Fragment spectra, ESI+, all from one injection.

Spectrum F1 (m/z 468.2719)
57.071,136 [C4H9+]  71.086,108 [C5H11+]  72.081,75 [C4H10N+]  81.070,102 [C6H9+]  83.086,111 [C6H11+]  86.097,293 [C5H12N+]  95.086,78 [C7H11+]  99.092,89  125.000,79 [C2H6O4P+]  170.165,156  184.074,999  204.816,77  296.295,340 [C19H38NO+]  327.289,71
Call: C21H43NO8P+; most likely C21H42NO8P as [M+H]+. No structure assigned. Likely class: Glycerophospholipids. Estimated probability 0.81. RT 16.5 min.

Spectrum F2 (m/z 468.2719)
57.071,113 [C4H9+]  58.066,114 [C3H8N+]  72.081,156 [C4H10N+]  81.071,232 [C6H9+]  83.086,88 [C6H11+]  86.097,340 [C5H12N+]  95.086,138 [C7H11+]  99.092,94  109.102,95 [C8H13+]  125.000,117 [C2H6O4P+]  170.165,176  184.073,999  296.296,468 [C19H38NO+]  327.288,194
Call: C21H43NO8P+; most likely C21H42NO8P as [M+H]+. No structure assigned. Likely class: Glycerophospholipids. Estimated probability 0.80. RT 16.5 min.

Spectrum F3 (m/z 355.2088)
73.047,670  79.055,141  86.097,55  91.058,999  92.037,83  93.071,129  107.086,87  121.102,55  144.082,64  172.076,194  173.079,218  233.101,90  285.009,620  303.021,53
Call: Likely siloxane background ion. Estimated probability 0.95. RT 16.5 min.

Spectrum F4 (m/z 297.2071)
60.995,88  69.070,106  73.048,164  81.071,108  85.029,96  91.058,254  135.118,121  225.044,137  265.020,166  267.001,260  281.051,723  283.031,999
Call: Small ions: 135.118 C10H15+, 85.029 C4H5O2+, 81.071 C6H9+, 69.070 C5H9+. Formula: undetermined. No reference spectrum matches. RT 16.6 min.

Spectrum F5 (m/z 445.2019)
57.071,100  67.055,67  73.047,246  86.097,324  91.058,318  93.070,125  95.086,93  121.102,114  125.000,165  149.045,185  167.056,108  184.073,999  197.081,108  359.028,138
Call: Small ions: 149.045 C5H9O5+, 121.102 C9H13+, 95.086 C7H11+, 93.070 C7H9+, 86.097 C5H12N+. Formula: undetermined. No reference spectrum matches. RT 16.6 min.

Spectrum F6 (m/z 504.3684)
62.061,156 [C2H8NO+]  67.055,370 [C5H7+]  69.071,199 [C5H9+]  79.055,180 [C6H7+]  81.070,382 [C6H9+]  86.097,999 [C5H12N+]  93.070,258 [C7H9+]  95.086,361 [C7H11+]  107.086,184 [C8H11+]  121.101,171 [C9H13+]  125.000,226  163.016,318  184.074,295  363.289,242 [C23H39O3+]
Call: Tentative composition C30H50NO5+. This scan alone may not settle the call. Estimated probability 0.81. RT 16.6 min.

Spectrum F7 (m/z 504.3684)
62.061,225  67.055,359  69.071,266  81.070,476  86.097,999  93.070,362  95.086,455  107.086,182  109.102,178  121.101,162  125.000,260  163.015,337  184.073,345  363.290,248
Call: Ranked ion formulas (unconfirmed): C30H50NO5+ 0.88. Assuming C30H50NO5+: fragment formulas: 363.290 C23H39O3+, 121.101 C9H13+, 109.102 C8H13+, 107.086 C8H11+, 95.086 C7H11+, 93.070 C7H9+, 86.097 C5H12N+, 81.070 C6H9+, 69.071 C5H9+, 67.055 C5H7+, 62.061 C2H8NO+. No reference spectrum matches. RT 16.6 min.

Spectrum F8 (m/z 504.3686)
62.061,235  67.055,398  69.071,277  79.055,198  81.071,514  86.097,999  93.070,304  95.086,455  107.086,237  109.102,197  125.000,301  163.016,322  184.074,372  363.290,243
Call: Ranked ion formulas (unconfirmed): C30H50NO5+ 0.83. Assuming C30H50NO5+: fragments: 363.290 C23H39O3+, 109.102 C8H13+, 107.086 C8H11+, 95.086 C7H11+, 93.070 C7H9+, 86.097 C5H12N+, 81.071 C6H9+, 79.055 C6H7+, 69.071 C5H9+, 67.055 C5H7+, 62.061 C2H8NO+. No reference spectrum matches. RT 16.6 min.

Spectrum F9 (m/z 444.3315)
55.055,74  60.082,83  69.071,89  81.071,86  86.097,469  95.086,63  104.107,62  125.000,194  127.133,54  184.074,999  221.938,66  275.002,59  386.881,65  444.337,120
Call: Small ions: 104.107 C5H14NO+, 95.086 C7H11+, 86.097 C5H12N+, 81.071 C6H9+, 69.071 C5H9+, 55.055 C4H7+. Formula: undetermined. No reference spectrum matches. RT 16.6 min.

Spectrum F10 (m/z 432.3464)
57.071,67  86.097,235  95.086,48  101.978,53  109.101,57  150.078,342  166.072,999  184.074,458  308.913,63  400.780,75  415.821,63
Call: Small ions: 150.078 C6H8N5+, 109.101 C8H13+, 86.097 C5H12N+, 57.071 C4H9+. Formula: undetermined. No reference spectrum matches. RT 16.6 min.

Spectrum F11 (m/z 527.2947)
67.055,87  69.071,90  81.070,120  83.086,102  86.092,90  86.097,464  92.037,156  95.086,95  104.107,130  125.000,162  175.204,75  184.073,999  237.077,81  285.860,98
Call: Small ions: 104.107 C5H14NO+, 95.086 C7H11+, 86.097 C5H12N+, 83.086 C6H11+, 81.070 C6H9+, 67.055 C5H7+. Formula: undetermined. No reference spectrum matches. RT 16.6 min.

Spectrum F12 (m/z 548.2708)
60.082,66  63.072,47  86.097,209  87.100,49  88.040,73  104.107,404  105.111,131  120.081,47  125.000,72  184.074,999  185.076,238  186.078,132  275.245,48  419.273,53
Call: Small ions: 104.107 C5H14NO+, 86.097 C5H12N+, 60.082 C3H10N+. Possible markers: 104.107 (choline). Formula: undetermined. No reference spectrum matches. RT 16.6 min.

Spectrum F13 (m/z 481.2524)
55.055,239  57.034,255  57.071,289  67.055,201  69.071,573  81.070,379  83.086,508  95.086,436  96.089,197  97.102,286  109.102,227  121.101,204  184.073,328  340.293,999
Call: Small ions: 121.101 C9H13+, 109.102 C8H13+, 97.102 C7H13+, 95.086 C7H11+, 83.086 C6H11+, 81.070 C6H9+, 69.071 C5H9+, 67.055 C5H7+, 57.034 C3H5O+. Formula: undetermined. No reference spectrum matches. RT 16.6 min.

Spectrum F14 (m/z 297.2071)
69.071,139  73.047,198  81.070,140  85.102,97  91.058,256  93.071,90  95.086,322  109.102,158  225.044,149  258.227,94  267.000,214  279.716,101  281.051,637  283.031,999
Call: Small ions: 109.102 C8H13+, 95.086 C7H11+, 85.102 C6H13+, 81.070 C6H9+, 69.071 C5H9+. Formula: undetermined. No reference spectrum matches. RT 16.7 min.

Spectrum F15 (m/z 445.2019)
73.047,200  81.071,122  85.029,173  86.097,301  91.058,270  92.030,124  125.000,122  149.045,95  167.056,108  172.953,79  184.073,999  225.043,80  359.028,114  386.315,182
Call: Small ions: 149.045 C5H9O5+, 86.097 C5H12N+, 85.029 C4H5O2+, 81.071 C6H9+. Formula: undetermined. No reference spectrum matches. RT 16.7 min.

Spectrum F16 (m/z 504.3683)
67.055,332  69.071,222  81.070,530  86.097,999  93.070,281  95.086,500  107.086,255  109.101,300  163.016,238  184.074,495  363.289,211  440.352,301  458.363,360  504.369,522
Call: Precursor loses CH2O2 to 458.363, CH2O2 + H2O to 440.352. Small ions: 109.101 C8H13+, 107.086 C8H11+, 95.086 C7H11+, 93.070 C7H9+, 86.097 C5H12N+, 81.070 C6H9+, 69.071 C5H9+, 67.055 C5H7+. Formula: undetermined. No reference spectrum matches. RT 16.7 min.

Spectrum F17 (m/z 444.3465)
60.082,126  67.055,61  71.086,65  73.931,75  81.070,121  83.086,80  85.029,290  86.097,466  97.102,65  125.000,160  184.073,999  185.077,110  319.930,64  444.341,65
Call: Small ions: 97.102 C7H13+, 86.097 C5H12N+, 85.029 C4H5O2+, 83.086 C6H11+, 81.070 C6H9+, 71.086 C5H11+, 67.055 C5H7+, 60.082 C3H10N+. Possible markers: 85.029 (the acylcarnitine marker). Formula: undetermined. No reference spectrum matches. RT 16.7 min.

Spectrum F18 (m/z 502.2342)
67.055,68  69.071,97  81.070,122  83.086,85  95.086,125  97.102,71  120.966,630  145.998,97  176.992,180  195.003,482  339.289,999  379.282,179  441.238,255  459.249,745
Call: Small ions: 97.102 C7H13+, 95.086 C7H11+, 83.086 C6H11+, 81.070 C6H9+, 69.071 C5H9+, 67.055 C5H7+. Formula: undetermined. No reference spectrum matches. RT 16.8 min.

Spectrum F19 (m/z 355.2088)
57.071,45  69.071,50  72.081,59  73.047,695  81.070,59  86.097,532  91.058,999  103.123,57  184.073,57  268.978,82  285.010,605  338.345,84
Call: Likely siloxane background ion. Estimated probability 0.95. RT 16.8 min.

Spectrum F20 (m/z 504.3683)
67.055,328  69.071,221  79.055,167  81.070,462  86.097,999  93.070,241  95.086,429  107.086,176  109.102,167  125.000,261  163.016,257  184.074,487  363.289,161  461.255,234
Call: Small ions: 109.102 C8H13+, 107.086 C8H11+, 95.086 C7H11+, 93.070 C7H9+, 86.097 C5H12N+, 81.070 C6H9+, 79.055 C6H7+, 69.071 C5H9+, 67.055 C5H7+. Formula: undetermined. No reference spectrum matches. RT 16.8 min.

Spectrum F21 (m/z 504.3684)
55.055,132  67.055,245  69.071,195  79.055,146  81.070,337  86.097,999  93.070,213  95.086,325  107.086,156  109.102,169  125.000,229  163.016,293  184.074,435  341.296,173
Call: Small ions: 109.102 C8H13+, 107.086 C8H11+, 95.086 C7H11+, 93.070 C7H9+, 86.097 C5H12N+, 81.070 C6H9+, 79.055 C6H7+, 69.071 C5H9+, 67.055 C5H7+, 55.055 C4H7+. Formula: undetermined. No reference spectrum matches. RT 16.8 min.

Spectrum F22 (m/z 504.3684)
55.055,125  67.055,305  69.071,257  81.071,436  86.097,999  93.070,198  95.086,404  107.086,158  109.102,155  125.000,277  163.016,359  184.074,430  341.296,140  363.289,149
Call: Small ions: 109.102 C8H13+, 107.086 C8H11+, 95.086 C7H11+, 93.070 C7H9+, 86.097 C5H12N+, 81.071 C6H9+, 69.071 C5H9+. Formula: undetermined. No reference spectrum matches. RT 16.8 min.

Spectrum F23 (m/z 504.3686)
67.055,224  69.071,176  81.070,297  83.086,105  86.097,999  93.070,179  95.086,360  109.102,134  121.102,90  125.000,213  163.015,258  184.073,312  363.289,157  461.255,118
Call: Small ions: 121.102 C9H13+, 109.102 C8H13+, 95.086 C7H11+, 93.070 C7H9+, 86.097 C5H12N+, 83.086 C6H11+, 81.070 C6H9+, 69.071 C5H9+, 67.055 C5H7+. Formula: undetermined. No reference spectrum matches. RT 16.8 min.

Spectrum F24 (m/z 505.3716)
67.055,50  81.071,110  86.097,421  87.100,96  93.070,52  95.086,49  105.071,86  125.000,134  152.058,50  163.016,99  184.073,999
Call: Small ions: 105.071 C8H9+, 93.070 C7H9+, 86.097 C5H12N+, 81.071 C6H9+. Formula: undetermined. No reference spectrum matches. RT 16.8 min.

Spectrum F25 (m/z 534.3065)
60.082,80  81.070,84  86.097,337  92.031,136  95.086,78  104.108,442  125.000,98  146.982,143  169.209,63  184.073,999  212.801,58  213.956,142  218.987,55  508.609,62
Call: Small ions: 104.108 C5H14NO+, 95.086 C7H11+, 86.097 C5H12N+, 81.070 C6H9+. Possible markers: 104.108 (choline). Formula: undetermined. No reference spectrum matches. RT 16.8 min.

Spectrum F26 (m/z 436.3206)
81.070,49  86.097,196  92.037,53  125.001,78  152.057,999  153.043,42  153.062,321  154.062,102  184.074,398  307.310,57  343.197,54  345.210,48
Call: Small ions: 154.062 C6H8N3O2+, 86.097 C5H12N+. Formula: undetermined. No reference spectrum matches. RT 16.9 min.

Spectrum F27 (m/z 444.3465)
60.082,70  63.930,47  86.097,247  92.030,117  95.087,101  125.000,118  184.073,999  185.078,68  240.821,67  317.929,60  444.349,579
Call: Small ions: 86.097 C5H12N+, 60.082 C3H10N+. Formula: undetermined. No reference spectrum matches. RT 16.9 min.

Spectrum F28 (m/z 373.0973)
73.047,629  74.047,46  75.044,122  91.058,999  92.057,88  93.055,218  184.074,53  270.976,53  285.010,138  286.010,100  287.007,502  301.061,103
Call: Likely siloxane background ion. Estimated probability 0.95. RT 16.9 min.

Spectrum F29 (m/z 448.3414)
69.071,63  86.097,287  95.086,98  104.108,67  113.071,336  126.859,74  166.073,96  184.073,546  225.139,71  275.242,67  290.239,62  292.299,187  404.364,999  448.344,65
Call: Small ions: 113.071 C5H9N2O+, 104.108 C5H14NO+, 95.086 C7H11+, 86.097 C5H12N+. Formula: undetermined. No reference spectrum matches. RT 16.9 min.

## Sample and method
Species: Caenorhabditis elegans
Acquired on: Q Exactive HF
Genotype: wild type (N2)
Material: worm body (endo-metabolome)
Method: MS2 acquisition: prm
Dataset: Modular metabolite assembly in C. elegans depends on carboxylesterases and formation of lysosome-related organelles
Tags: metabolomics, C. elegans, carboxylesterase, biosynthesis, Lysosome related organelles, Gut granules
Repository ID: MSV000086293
